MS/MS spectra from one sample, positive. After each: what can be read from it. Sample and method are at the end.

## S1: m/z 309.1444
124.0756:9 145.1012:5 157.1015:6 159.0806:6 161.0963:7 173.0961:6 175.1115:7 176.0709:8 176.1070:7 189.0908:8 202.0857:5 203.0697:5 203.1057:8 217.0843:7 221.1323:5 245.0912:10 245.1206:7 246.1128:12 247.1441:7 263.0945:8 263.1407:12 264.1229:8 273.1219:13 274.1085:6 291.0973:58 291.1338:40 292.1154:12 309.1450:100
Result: Ion formula C15H21N2O5+; adduct and structure open. Retention 198 s.

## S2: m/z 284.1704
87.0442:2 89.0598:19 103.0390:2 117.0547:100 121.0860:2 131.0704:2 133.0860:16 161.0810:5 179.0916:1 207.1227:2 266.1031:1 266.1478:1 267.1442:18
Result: Tentatively COC(=O)COCCOCCOCCOCCO (C11H22O7, [M+NH4]+). Likely class: Carboxylic acids and derivatives. Estimated probability 0.69. Retention 202 s.
Ranked candidates for C11H22O7 [M+NH4]+: COC(=O)COCCOCCOCCOCCO, p=69%; other, p=31%
Assigned peaks: 89.0598: C4H9O2+; 117.0547: C5H9O3+; 133.0860: C6H13O3+; 267.1442: C11H23O7+

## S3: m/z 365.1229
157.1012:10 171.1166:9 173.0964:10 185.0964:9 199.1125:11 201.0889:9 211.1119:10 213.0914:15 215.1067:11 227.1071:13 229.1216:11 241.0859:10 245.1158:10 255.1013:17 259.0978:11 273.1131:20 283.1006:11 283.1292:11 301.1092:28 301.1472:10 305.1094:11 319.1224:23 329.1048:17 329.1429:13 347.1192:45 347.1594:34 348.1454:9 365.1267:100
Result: By mass alone: 171.1166 C13H15+, 157.1012 C12H13+. Retention 208 s.

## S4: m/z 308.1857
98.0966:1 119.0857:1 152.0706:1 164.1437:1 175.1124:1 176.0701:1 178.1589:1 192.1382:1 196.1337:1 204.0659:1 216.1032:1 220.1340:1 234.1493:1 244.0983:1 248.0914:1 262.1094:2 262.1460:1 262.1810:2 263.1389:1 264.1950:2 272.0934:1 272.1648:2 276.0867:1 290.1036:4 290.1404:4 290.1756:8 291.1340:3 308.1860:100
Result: Likely formula C17H25NO4 ([M+H]+, ion C17H26NO4+). Estimated probability 0.71. Retention 209 s.
Assigned peaks: 98.0966: C6H12N+; 119.0857: C9H11+; 152.0706: C8H10NO2+; 164.1437: C11H18N+; 175.1124: C12H15O+; 176.0701: C10H10NO2+; 178.1589: C12H20N+; 192.1382: C12H18NO+; 196.1337: C11H18NO2+; 220.1340: C13H18NO2+; 234.1493: C14H20NO2+; 262.1810: C16H24NO2+; 272.1648: C17H22NO2+; 290.1756: C17H24NO3+; 308.1860: C17H26NO4+ precursor

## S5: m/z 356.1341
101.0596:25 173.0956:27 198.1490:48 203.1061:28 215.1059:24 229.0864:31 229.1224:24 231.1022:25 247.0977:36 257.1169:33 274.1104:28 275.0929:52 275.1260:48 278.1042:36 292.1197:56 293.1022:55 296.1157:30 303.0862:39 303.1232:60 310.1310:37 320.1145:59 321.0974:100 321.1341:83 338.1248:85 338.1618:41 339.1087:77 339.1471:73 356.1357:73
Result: Ion formula C16H22NO8+; adduct and structure open. Retention 210 s.

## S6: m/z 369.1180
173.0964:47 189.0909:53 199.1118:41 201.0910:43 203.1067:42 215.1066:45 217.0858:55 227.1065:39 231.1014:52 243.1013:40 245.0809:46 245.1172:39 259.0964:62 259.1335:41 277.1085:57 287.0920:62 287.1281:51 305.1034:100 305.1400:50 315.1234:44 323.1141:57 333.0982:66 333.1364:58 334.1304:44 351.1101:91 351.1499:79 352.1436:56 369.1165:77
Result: Ion formula probably C17H21O9+. Estimated probability 0.68. Retention 213 s.
Assigned peaks: 173.0964: C12H13O+; 189.0909: C12H13O2+; 199.1118: C14H15O+; 201.0910: C13H13O2+; 203.1067: C13H15O2+; 215.1066: C14H15O2+; 217.0858: C13H13O3+; 227.1065: C15H15O2+; 231.1014: C14H15O3+; 243.1013: C15H15O3+; 245.0809: C14H13O4+; 245.1172: C15H17O3+; 259.0964: C15H15O4+; 287.0920: C16H15O5+; 369.1165: C17H21O9+ precursor

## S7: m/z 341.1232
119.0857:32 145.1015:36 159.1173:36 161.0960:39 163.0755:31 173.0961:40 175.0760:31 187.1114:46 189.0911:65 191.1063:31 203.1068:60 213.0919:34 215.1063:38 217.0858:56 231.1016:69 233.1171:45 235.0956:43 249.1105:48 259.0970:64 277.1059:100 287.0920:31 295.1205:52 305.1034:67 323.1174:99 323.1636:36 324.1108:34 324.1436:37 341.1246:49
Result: Likely formula C16H20O8 ([M+H]+, ion C16H21O8+). Estimated probability 0.81. Retention 215 s.
Assigned peaks: 119.0857: C9H11+; 145.1015: C11H13+; 159.1173: C12H15+; 161.0960: C11H13O+; 163.0755: C10H11O2+; 173.0961: C12H13O+; 175.0760: C11H11O2+; 187.1114: C13H15O+; 189.0911: C12H13O2+; 191.1063: C12H15O2+; 203.1068: C13H15O2+; 213.0919: C14H13O2+; 215.1063: C14H15O2+; 217.0858: C13H13O3+; 231.1016: C14H15O3+; 233.1171: C14H17O3+; 259.0970: C15H15O4+; 287.0920: C16H15O5+; 341.1246: C16H21O8+ precursor

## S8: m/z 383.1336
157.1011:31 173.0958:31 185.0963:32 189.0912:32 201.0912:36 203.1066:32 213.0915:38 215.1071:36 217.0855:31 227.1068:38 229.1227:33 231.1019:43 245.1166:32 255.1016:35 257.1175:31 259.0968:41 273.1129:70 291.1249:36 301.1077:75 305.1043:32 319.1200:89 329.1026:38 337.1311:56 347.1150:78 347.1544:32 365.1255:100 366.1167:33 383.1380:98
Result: Losses from the precursor: 3 H2O to 329.1026. By mass alone: 173.0958 C12H13O+, 157.1011 C12H13+. Retention 216 s.

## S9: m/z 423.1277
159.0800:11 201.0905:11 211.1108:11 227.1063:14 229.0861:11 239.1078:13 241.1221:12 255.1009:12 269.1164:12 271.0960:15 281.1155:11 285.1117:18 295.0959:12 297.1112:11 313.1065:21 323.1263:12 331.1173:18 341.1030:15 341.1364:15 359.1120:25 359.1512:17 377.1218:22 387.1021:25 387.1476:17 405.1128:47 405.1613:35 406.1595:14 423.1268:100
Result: Losses from the precursor: CH2O2 to 377.1218, CH2O2 + H2O to 359.1120. Retention 216 s.

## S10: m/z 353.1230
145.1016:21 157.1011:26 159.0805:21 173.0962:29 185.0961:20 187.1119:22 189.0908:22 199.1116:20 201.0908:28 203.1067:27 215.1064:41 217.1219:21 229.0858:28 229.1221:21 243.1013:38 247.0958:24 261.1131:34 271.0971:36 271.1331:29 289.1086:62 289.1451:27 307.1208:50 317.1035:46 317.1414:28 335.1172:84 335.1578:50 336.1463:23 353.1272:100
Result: By mass alone: 157.1011 C12H13+, 145.1016 C11H13+. Retention 217 s.

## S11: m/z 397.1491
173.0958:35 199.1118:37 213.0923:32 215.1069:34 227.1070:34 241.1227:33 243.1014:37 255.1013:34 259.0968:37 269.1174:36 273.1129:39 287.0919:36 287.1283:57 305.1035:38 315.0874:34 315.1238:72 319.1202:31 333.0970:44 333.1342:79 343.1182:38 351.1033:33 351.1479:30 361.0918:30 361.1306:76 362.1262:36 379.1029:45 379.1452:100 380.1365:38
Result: Likely formula C19H24O9 ([M+H]+, ion C19H25O9+). Estimated probability 0.96. Retention 218 s.
Assigned peaks: 173.0958: C12H13O+; 199.1118: C14H15O+; 215.1069: C14H15O2+; 227.1070: C15H15O2+; 241.1227: C16H17O2+; 243.1014: C15H15O3+; 255.1013: C16H15O3+; 259.0968: C15H15O4+; 269.1174: C17H17O3+; 273.1129: C16H17O4+; 287.0919: C16H15O5+; 287.1283: C17H19O4+; 315.0874: C17H15O6+; 315.1238: C18H19O5+; 333.0970: C17H17O7+; 333.1342: C18H21O6+; 343.1182: C19H19O6+

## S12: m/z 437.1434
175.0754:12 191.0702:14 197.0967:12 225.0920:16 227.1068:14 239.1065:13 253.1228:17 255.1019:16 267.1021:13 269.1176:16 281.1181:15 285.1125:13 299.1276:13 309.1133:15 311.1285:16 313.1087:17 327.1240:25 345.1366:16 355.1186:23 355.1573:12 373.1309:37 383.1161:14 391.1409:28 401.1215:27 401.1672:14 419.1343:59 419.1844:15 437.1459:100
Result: Reads as calcium adduct ion (CaC15H29N2O10+). Estimated probability 0.67. Retention 219 s.

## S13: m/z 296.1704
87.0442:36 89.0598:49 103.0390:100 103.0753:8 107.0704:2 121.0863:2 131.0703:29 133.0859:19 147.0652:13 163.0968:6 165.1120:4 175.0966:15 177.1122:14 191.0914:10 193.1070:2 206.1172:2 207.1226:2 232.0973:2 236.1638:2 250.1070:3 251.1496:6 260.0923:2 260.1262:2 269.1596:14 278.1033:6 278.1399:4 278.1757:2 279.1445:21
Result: Tentatively 1,4,7,10,13,16-hexaoxacyclooctadecan-2-one, O=C1COCCOCCOCCOCCOCCO1 (C12H22O7, [M+NH4]+). Estimated probability 0.66. Retention 219 s.
Ranked candidates for C12H22O7 [M+NH4]+: 1,4,7,10,13,16-hexaoxacyclooctadecan-2-one, O=C1COCCOCCOCCOCCOCCO1, p=66%; other, p=34%
Assigned peaks: 87.0442: C4H7O2+; 89.0598: C4H9O2+; 103.0390: C4H7O3+; 103.0753: C5H11O2+; 131.0703: C6H11O3+; 133.0859: C6H13O3+; 147.0652: C6H11O4+; 163.0968: C7H15O4+; 175.0966: C8H15O4+; 177.1122: C8H17O4+; 191.0914: C8H15O5+; 251.1496: C11H23O6+; 269.1596: C11H25O7+; 279.1445: C12H23O7+

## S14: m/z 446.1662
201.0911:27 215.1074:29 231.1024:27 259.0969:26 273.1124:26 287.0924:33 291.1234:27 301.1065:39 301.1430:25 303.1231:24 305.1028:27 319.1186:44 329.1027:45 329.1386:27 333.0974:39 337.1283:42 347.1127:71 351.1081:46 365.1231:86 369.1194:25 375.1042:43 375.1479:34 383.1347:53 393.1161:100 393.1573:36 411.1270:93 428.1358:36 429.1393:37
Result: Likely formula C19H24O11 ([M+NH4]+, ion C19H28NO11+). Estimated probability 0.89. Retention 221 s.
Assigned peaks: 201.0911: C13H13O2+; 215.1074: C14H15O2+; 231.1024: C14H15O3+; 273.1124: C16H17O4+; 287.0924: C16H15O5+; 291.1234: C16H19O5+; 301.1065: C17H17O5+; 301.1430: C18H21O4+; 303.1231: C17H19O5+; 305.1028: C16H17O6+; 319.1186: C17H19O6+; 329.1027: C18H17O6+; 333.0974: C17H17O7+; 337.1283: C17H21O7+; 347.1127: C18H19O7+; 351.1081: C17H19O8+; 365.1231: C18H21O8+; 369.1194: C17H21O9+; 383.1347: C18H23O9+; 429.1393: C19H25O11+

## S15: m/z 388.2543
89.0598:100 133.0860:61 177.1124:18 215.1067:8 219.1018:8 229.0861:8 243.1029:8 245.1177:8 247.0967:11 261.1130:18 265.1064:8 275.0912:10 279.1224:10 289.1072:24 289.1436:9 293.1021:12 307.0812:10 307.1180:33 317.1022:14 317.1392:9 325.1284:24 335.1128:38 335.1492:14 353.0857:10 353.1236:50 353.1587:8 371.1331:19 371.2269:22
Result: Ion formula probably C16H38NO9+. A better scan would help confirm this. Retention 223 s.

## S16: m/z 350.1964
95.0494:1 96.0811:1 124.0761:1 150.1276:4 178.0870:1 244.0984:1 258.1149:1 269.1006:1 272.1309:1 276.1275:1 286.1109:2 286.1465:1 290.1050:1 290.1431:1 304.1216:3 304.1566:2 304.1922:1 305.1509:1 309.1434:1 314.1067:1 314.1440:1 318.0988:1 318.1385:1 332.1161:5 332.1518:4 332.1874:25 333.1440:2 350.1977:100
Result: By mass alone: 150.1276 C10H16N+, 96.0811 C6H10N+. Retention 223 s.

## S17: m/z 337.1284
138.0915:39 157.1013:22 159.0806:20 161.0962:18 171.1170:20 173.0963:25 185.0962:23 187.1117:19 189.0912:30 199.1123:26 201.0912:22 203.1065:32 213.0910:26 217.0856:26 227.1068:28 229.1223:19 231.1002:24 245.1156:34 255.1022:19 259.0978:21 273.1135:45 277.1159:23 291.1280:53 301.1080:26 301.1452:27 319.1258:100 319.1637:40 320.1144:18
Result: Losses from the precursor: 2 H2O to 301.1080, CH2O2 + H2O to 273.1135, C6H8O6 to 161.0962. By mass alone: 171.1170 C13H15+, 157.1013 C12H13+, 138.0915 C8H12NO+. Retention 224 s.

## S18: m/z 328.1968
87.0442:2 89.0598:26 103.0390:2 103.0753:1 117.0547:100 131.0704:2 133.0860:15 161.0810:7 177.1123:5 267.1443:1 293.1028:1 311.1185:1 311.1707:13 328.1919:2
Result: [M+NH4]+ of C13H26O8, probably COC(=O)COCCOCCOCCOCCOCCO. Likely class: Carboxylic acids and derivatives. Estimated probability 0.73. Retention 227 s.
Ranked candidates for C13H26O8 [M+NH4]+: COC(=O)COCCOCCOCCOCCOCCO, p=73%; other, p=27%
Assigned peaks: 89.0598: C4H9O2+; 117.0547: C5H9O3+; 133.0860: C6H13O3+; 161.0810: C7H13O4+; 177.1123: C8H17O4+; 311.1707: C13H27O8+

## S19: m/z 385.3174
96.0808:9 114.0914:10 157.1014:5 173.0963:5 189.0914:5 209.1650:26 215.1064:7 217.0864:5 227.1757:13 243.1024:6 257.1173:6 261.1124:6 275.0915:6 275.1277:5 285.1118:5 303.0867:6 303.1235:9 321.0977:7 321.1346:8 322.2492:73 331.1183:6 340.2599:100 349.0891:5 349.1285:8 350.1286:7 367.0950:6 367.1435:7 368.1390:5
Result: Tentative formulas, best first: C20H41N4O3+ (48% of fragment height). Losses from the precursor: C2H7N to 340.2599. By mass alone: 114.0914 C6H12NO+, 96.0808 C6H10N+. Retention 228 s.

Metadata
Source given for the study: environmental samples
Mass spectrometer: Q Exactive
This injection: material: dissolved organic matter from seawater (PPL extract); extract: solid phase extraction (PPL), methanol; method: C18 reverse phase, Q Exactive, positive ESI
Title: Lab ETNP 2017 and 2018
MassIVE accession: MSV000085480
